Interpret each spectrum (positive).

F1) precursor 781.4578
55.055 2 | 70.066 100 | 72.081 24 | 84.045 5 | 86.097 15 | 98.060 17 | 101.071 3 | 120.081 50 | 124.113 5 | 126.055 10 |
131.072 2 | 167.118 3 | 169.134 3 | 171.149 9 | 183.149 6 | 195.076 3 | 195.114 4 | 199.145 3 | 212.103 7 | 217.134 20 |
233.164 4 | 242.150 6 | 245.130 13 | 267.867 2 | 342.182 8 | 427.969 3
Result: Low-mass fragments fit 171.149 C9H19N2O+, 126.055 C6H8NO2+, 120.081 C8H10N+, 98.060 C5H8NO+, 86.097 C5H12N+, 84.045 C4H6NO+, 72.081 C4H10N+, 70.066 C4H8N+. Possible markers: 120.081 (phenylalanine immonium), 86.097 (leucine or isoleucine immonium), 70.066 (proline immonium). tR 6.5 min.

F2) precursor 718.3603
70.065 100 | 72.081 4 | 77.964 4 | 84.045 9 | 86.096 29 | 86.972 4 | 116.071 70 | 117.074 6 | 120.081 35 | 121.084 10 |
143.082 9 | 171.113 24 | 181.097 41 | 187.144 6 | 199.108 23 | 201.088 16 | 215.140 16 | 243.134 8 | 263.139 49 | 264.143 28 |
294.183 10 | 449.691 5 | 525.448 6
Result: Ion formula probably C30H52N7O13+. A better scan would help confirm this. (p = 0.73). tR 4.3 min.
Peaks:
  294.183 C17H26O4+•
  263.139 C14H19N2O3+
  243.134 C11H19N2O4+
  215.140 C10H19N2O3+
  199.108 C9H15N2O3+
  187.144 C9H19N2O2+
  181.097 C9H13N2O2+
  171.113 C8H15N2O2+
  143.082 C6H11N2O2+
  120.081 C8H10N+
  116.071 C5H10NO2+
  86.096 C5H12N+
  84.045 C4H6NO+
  72.081 C4H10N+
  70.065 C4H8N+

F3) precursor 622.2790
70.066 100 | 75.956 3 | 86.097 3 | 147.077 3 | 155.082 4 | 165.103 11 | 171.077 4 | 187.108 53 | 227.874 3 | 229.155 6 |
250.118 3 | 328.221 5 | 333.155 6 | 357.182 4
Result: Low-mass fragments fit 165.103 C9H13N2O+, 70.066 C4H8N+. Possible markers: 70.066 (proline immonium). tR 3.8 min.

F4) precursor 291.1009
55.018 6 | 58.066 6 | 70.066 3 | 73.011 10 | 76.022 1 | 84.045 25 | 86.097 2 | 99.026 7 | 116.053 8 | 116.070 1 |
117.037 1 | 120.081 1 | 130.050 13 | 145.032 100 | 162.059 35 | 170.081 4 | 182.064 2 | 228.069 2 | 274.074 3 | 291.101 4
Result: Tentatively CC=CSCC(NC(=O)CCC(N)C(=O)O)C(=O)O (C11H18N2O5S, [M+H]+). (p = 0.55). tR 3.9 min.
Peaks:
  291.101 C11H19N2O5S+ (precursor)
  162.059 C6H12NO2S+ (loss of C5H7NO3)
  145.032 C6H9O2S+ (loss of C5H10N2O3)
  130.050 C5H8NO3+ (loss of C6H11NO2S)
  116.053 C5H10NS+ (loss of C6H9NO5)
  99.026 C5H7S+ (loss of C6H12N2O5)
  84.045 C4H6NO+
  73.011 C3H5S+
  58.066 C3H8N+
  55.018 C3H3O+
Possible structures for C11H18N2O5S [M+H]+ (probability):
  CC=CSCC(NC(=O)CCC(N)C(=O)O)C(=O)O: 0.55
  not listed: 0.45

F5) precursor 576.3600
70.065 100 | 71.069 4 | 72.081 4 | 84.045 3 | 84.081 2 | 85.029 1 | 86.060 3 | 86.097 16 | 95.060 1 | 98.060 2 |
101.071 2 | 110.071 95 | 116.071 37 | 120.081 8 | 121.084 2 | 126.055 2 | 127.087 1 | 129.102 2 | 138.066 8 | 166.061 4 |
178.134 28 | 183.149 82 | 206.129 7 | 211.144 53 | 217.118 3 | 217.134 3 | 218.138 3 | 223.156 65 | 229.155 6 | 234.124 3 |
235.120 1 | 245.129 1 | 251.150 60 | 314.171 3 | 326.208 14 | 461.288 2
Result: Low-mass fragments fit 138.066 C6H8N3O+, 120.081 C8H10N+, 116.071 C5H10NO2+, 110.071 C5H8N3+, 86.097 C5H12N+, 70.065 C4H8N+. Possible markers: 110.071 (histidine immonium), 86.097 (leucine or isoleucine immonium), 70.065 (proline immonium). tR 1.2 min.

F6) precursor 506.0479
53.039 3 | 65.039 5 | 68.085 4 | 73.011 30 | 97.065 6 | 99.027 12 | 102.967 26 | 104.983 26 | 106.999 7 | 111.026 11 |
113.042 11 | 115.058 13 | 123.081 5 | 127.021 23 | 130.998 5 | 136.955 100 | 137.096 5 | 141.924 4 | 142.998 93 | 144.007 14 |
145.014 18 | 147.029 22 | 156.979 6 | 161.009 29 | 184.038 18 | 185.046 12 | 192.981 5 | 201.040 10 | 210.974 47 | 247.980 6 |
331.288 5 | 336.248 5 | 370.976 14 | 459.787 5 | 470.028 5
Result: Low-mass fragments fit 147.029 C5H7O5+, 137.096 C9H13O+, 97.065 C6H9O+. tR 11.5 min.

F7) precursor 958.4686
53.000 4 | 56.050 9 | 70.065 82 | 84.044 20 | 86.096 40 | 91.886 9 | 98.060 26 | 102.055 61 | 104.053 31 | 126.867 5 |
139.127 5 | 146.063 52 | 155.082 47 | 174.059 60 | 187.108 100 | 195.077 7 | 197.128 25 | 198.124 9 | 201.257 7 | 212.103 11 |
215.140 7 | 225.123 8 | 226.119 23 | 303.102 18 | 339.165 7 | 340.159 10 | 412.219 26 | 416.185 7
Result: Low-mass fragments fit 155.082 C7H11N2O2+, 102.055 C4H8NO2+, 98.060 C5H8NO+, 86.096 C5H12N+, 84.044 C4H6NO+, 70.065 C4H8N+, 56.050 C3H6N+. Possible markers: 86.096 (leucine or isoleucine immonium), 84.044 (glutamate or glutamine fragment), 70.065 (proline immonium). tR 6.5 min.

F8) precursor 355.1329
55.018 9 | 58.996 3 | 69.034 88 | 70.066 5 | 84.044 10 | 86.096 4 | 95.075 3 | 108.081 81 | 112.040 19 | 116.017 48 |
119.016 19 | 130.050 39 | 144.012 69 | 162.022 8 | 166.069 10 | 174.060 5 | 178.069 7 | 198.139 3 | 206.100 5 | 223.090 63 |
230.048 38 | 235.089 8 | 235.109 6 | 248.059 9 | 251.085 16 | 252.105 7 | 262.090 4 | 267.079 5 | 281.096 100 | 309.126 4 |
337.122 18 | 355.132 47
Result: Ion C16H23N2O5S+, likely [M+H]+ of C16H22N2O5S; structure open. (p = 0.72). tR 7.5 min.
Peaks:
  355.132 C16H23N2O5S+ (precursor)
  337.122 C16H21N2O4S+ (loss of H2O)
  281.096 C13H17N2O3S+ (loss of C3H6O2)
  267.079 C12H15N2O3S+ (loss of C4H8O2)
  262.090 C14H16NO2S+ (loss of C2H7NO3)
  252.105 C13H18NO2S+ (loss of C3H5NO3)
  251.085 C12H15N2O2S+ (loss of C4H8O3)
  248.059 C9H14NO5S+ (loss of C7H9N)
  235.089 C12H15N2OS+ (loss of C4H8O4)
  230.048 C9H12NO4S+ (loss of C7H11NO)
  223.090 C11H15N2OS+ (loss of C5H8O4)
  206.100 C12H16NS+ (loss of C4H7NO5)
  178.069 C10H12NS+ (loss of C6H11NO5)
  166.069 C9H12NS+ (loss of C7H11NO5)
  162.022 C5H8NO3S+ (loss of C11H15NO2)
  144.012 C5H6NO2S+
  130.050 C5H8NO3+
  119.016 C4H7O2S+
  116.017 C4H6NOS+
  112.040 C5H6NO2+
  108.081 C7H10N+
  86.096 C5H12N+
  84.044 C4H6NO+
  70.066 C4H8N+
  69.034 C4H5O+
  55.018 C3H3O+

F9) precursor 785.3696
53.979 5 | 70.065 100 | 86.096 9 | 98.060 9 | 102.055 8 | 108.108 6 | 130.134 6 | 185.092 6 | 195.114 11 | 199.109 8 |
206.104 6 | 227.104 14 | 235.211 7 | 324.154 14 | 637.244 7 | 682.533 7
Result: Ion C33H53N8O14+, likely [M+H]+ of C33H52N8O14; structure open. (p = 0.75). tR 4.0 min.
Peaks:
  637.244 C22H37N8O14+ (loss of C11H16)
  206.104 C9H12N5O+
  199.109 C9H15N2O3+
  185.092 C8H13N2O3+
  130.134 C6H16N3+
  102.055 C4H8NO2+
  98.060 C5H8NO+
  86.096 C5H12N+
  70.065 C4H8N+

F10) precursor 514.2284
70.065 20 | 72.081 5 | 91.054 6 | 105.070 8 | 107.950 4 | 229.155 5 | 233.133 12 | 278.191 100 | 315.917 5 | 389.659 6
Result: Formula candidates: C24H36NO11+ 0.80. Under C24H36NO11+: assigned ions: 278.191 C20H24N+, 233.133 C18H17+, 105.070 C8H9+, 91.054 C7H7+. tR 7.7 min.

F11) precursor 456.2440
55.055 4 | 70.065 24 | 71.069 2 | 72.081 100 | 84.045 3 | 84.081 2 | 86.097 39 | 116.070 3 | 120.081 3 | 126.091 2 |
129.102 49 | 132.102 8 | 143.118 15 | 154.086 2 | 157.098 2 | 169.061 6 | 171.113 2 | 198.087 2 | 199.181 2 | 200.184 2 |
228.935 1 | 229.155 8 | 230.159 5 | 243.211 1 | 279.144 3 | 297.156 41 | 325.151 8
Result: Ion C20H34N5O7+, likely [M+H]+ of C20H33N5O7; structure open. (p = 0.75). tR 5.8 min.
Peaks:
  325.151 C14H21N4O5+ (loss of C6H13NO2)
  297.156 C13H21N4O4+ (loss of C7H13NO3)
  229.155 C11H21N2O3+
  169.061 C7H9N2O3+
  143.118 C7H15N2O+
  132.102 C6H14NO2+
  129.102 C6H13N2O+
  86.097 C5H12N+
  72.081 C4H10N+
  70.065 C4H8N+
  55.055 C4H7+

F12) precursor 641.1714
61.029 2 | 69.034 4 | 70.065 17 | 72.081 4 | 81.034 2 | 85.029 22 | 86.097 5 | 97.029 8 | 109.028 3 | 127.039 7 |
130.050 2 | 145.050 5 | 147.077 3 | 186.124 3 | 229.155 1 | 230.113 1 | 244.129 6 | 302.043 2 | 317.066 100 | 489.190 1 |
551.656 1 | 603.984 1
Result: Neutral losses: C12H20O10 to 317.066. Low-mass fragments fit 127.039 C6H7O3+, 97.029 C5H5O2+, 85.029 C4H5O2+, 70.065 C4H8N+. Possible markers: 70.065 (proline immonium). tR 6.0 min.

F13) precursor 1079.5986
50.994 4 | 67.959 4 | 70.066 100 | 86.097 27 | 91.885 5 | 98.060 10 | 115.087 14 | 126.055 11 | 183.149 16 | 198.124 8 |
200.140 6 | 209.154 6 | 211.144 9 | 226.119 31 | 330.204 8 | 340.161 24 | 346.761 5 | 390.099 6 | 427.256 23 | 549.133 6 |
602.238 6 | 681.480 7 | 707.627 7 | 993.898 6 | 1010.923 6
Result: Low-mass fragments fit 126.055 C6H8NO2+, 115.087 C5H11N2O+, 98.060 C5H8NO+, 86.097 C5H12N+, 70.066 C4H8N+. Possible markers: 86.097 (leucine or isoleucine immonium), 70.066 (proline immonium). tR 6.1 min.

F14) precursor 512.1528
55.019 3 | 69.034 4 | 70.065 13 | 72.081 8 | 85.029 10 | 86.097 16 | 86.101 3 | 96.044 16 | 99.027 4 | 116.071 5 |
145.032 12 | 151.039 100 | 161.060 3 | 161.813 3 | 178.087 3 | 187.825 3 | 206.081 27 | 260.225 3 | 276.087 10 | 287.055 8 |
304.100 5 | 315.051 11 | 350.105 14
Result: Low-mass fragments fit 96.044 C5H6NO+, 86.097 C5H12N+, 85.029 C4H5O2+, 72.081 C4H10N+, 70.065 C4H8N+. Possible markers: 86.097 (leucine or isoleucine immonium). Formula candidates: C22H30N3O7S2+ 0.21. tR 7.2 min.

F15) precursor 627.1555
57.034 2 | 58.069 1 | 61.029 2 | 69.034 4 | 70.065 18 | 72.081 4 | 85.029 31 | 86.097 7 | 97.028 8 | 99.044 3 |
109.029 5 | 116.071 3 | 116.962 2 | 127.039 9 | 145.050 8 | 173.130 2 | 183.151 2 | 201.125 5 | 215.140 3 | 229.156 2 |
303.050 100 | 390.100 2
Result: Neutral losses: C12H20O10 to 303.050. Low-mass fragments fit 145.050 C6H9O4+, 127.039 C6H7O3+, 97.028 C5H5O2+, 86.097 C5H12N+, 85.029 C4H5O2+, 70.065 C4H8N+. Possible markers: 70.065 (proline immonium). tR 6.4 min.

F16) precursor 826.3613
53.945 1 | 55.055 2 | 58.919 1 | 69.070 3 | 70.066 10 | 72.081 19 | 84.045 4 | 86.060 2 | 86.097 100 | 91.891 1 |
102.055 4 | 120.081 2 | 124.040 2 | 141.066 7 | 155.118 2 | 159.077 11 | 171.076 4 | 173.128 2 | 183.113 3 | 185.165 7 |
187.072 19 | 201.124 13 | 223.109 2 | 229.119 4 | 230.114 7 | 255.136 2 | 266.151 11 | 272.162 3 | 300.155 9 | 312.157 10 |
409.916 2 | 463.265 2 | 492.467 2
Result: Low-mass fragments fit 159.077 C6H11N2O3+, 141.066 C6H9N2O2+, 86.097 C5H12N+, 72.081 C4H10N+, 70.066 C4H8N+. Possible markers: 86.097 (leucine or isoleucine immonium). tR 6.0 min.

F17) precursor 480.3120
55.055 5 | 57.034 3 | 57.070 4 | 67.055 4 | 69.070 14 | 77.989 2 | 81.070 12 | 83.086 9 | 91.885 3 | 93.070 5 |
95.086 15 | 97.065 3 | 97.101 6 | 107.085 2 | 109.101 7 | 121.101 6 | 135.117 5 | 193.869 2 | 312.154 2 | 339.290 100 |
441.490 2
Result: Formula candidates: C30H42NO4+ 0.72. Under C30H42NO4+: main product ions: 135.117 C10H15+, 121.101 C9H13+, 109.101 C8H13+, 97.101 C7H13+, 95.086 C7H11+, 93.070 C7H9+, 83.086 C6H11+, 81.070 C6H9+, 69.070 C5H9+, 67.055 C5H7+, 57.070 C4H9+, 55.055 C4H7+. tR 11.6 min.

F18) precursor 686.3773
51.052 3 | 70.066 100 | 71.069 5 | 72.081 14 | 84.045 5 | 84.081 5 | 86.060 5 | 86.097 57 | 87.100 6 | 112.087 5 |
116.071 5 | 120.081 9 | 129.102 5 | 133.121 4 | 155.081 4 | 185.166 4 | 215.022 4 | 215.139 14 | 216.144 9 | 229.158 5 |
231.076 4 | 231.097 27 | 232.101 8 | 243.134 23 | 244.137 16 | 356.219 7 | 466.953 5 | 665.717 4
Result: Low-mass fragments fit 120.081 C8H10N+, 116.071 C5H10NO2+, 86.097 C5H12N+, 86.060 C4H8NO+, 84.081 C5H10N+, 72.081 C4H10N+, 70.066 C4H8N+. Possible markers: 86.097 (leucine or isoleucine immonium), 70.066 (proline immonium). tR 5.5 min.

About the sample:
Organism: Bacteroides thetaiotaomicron
Instrument: Q Exactive
Preparation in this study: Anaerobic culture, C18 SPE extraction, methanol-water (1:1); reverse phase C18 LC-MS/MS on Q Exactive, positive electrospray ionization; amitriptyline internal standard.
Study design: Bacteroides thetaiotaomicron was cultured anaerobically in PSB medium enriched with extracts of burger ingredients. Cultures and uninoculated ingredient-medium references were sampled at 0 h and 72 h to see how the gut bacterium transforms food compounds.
Strain: VPI-5482
Extract: C18 SPE, methanol-water (1:1)
Time: 72 h
Treatment: Onions extract
Method: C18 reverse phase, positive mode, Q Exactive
Medium: PSB
Title: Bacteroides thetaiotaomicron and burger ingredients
